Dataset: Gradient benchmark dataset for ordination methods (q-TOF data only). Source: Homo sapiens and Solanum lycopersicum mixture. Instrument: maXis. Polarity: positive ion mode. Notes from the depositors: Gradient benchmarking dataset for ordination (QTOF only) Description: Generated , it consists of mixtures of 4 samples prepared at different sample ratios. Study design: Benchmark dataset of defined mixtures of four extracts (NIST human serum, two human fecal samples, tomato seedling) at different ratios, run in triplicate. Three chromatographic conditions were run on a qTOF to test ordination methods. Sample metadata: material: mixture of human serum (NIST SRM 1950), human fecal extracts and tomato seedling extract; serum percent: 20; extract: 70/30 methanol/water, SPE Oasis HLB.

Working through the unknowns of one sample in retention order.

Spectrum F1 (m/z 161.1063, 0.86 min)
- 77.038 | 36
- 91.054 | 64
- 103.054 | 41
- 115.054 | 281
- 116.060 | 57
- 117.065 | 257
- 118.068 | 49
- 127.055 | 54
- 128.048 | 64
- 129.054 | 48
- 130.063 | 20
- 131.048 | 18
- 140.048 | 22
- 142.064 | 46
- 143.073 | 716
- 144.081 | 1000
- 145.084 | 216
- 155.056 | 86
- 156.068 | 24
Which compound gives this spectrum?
[M+H]+ of C10H12N2, probably Tryptamine, NCCc1c[nH]c2ccccc12. Confidence 0.83.
Structure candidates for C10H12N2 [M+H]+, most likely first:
Tryptamine, NCCc1c[nH]c2ccccc12 (0.83)
something else (0.17)
Peaks:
91.054 C7H7+ loss of C3H6N2
103.054 C8H7+ loss of C2H6N2
115.054 C9H7+ loss of CH6N2
143.073 C10H9N+•
144.081 C10H10N+ loss of NH3

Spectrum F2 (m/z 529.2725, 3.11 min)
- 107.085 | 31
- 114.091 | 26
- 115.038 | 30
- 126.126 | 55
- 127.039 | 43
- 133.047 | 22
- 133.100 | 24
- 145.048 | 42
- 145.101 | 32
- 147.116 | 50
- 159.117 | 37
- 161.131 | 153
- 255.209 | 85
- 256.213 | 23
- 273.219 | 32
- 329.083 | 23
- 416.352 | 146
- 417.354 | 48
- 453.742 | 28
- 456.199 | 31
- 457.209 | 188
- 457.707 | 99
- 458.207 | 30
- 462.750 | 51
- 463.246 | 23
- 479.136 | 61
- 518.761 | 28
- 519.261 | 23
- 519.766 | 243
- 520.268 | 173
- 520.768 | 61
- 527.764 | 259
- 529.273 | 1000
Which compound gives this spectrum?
Low-mass fragments fit 161.131 C12H17+, 159.117 C12H15+, 147.116 C11H15+, 145.101 C11H13+, 127.039 C6H7O3+, 126.126 C8H16N+, 107.085 C8H11+. No confident formula. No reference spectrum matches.

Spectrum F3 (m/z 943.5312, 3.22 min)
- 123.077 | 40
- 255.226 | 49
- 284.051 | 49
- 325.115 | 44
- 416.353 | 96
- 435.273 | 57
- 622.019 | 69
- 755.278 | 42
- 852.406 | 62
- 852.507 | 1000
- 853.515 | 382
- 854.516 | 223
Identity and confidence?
Best ion formula, uncertain: C47H79N2O17+. Another ion of the same compound would help confirm this. Confidence 0.62.
Peaks:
416.353 C27H46NO2+
435.273 C25H39O6+
852.507 C45H74NO14+ loss of C2H5NO3
